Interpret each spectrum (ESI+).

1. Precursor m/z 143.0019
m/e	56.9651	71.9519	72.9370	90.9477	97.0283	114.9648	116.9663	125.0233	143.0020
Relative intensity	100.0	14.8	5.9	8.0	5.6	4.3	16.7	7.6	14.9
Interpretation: Reads as calcium adduct ion (CaC4H7O3+). Observed at 275 s.

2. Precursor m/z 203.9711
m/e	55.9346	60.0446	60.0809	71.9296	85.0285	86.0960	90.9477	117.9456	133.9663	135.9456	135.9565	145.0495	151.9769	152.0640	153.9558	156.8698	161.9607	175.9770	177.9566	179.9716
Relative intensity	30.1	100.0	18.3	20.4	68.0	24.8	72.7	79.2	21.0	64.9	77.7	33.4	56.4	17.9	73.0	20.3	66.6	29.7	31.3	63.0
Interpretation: Reads as inorganic or metal-containing ion. Observed at 271 s.

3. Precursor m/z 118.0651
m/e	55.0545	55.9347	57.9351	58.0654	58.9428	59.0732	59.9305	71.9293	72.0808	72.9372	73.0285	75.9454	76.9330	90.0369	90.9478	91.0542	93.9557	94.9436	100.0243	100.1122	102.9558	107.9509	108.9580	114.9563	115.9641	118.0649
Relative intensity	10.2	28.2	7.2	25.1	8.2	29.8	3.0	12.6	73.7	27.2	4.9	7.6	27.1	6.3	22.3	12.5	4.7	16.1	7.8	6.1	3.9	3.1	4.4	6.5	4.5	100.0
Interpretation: Composition C8H8N+; not identified further. A better scan would help confirm this. Observed at 271 s.

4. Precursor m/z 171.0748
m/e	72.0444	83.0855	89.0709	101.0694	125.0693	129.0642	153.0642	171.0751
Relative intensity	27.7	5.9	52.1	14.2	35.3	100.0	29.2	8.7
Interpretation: Losses from the precursor: H2O to 153.0642, C2H2O to 129.0642, CH2O2 to 125.0693. By mass alone: 89.0709 C3H9N2O+, 72.0444 C3H6NO+. Formula: undetermined. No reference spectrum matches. Observed at 271 s.

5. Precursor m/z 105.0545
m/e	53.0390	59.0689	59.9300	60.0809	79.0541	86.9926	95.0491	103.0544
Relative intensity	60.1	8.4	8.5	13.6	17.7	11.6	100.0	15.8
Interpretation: Likely formula C4H8O3 ([M+H]+, ion C4H9O3+). Observed at 272 s.

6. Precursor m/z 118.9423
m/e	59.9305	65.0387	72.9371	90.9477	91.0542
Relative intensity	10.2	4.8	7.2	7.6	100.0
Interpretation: Reads as inorganic or metal-containing ion. Observed at 277 s.

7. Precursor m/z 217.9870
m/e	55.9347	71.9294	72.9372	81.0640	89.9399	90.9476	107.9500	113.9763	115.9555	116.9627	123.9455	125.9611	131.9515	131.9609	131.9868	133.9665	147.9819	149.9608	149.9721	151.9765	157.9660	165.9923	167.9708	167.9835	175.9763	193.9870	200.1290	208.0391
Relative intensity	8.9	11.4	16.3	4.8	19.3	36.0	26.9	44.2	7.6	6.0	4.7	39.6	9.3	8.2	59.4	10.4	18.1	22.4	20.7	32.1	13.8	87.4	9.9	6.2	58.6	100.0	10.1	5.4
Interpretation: Reads as inorganic or metal-containing ion. Observed at 279 s.

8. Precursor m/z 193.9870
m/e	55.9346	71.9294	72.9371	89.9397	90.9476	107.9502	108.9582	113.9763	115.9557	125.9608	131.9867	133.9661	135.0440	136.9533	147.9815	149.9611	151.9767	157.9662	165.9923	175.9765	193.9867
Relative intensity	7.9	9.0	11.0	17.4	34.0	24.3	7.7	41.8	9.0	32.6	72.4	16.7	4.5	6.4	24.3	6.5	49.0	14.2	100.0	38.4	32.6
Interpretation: Reads as inorganic or metal-containing ion. Observed at 274 s.

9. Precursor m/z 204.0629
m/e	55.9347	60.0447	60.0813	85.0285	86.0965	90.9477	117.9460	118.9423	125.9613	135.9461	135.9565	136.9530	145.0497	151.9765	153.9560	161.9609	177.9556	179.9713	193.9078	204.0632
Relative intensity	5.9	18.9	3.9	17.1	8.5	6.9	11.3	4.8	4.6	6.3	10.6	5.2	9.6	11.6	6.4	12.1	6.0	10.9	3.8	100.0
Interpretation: Composition C9H11NNaO3+; not identified further. A better scan would help confirm this. Observed at 270 s.

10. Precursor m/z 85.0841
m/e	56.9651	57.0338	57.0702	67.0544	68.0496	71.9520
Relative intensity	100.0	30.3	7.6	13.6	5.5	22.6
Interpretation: Composition C5H10N+; not identified further. The selected precursor is its M+1 isotope peak. Observed at 274 s.

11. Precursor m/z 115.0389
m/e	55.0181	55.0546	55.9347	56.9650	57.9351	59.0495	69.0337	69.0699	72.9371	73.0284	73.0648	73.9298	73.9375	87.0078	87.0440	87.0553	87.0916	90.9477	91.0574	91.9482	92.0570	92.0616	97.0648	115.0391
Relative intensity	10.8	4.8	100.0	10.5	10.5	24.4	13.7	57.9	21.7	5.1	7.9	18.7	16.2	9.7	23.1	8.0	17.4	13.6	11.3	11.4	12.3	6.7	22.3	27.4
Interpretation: Likely formula C5H6O3 ([M+H]+, ion C5H7O3+). Some main peaks are unassigned, so the spectrum may be mixed. Observed at 272 s.

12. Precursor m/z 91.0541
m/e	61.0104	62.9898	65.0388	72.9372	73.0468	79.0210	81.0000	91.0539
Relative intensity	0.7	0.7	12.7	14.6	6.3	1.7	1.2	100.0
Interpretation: Best ion formula, uncertain: C7H7+. Observed at 271 s.

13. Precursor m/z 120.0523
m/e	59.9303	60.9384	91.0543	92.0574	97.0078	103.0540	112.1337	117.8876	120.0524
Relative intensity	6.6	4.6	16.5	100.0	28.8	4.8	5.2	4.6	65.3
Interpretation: Composition C8H7O+; not identified further. The selected precursor is its M+1 isotope peak. Observed at 274 s.

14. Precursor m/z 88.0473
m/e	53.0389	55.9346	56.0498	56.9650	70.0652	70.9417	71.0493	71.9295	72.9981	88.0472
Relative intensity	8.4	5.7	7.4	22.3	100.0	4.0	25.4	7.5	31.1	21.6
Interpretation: Formula: undetermined. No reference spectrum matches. Observed at 280 s.

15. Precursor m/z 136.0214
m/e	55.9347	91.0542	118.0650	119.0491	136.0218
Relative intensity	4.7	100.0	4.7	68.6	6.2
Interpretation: Best ion formula, uncertain: C7H6NS+. Some main peaks are unassigned, so the spectrum may be mixed. Observed at 276 s.

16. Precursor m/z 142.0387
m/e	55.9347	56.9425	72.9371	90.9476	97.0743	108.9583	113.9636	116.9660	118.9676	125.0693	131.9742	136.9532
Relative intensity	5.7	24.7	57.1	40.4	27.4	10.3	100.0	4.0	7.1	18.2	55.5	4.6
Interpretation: Reads as inorganic or metal-containing ion. Observed at 274 s.

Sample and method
Organism or sample type: Homo sapiens
Material: plasma
Method: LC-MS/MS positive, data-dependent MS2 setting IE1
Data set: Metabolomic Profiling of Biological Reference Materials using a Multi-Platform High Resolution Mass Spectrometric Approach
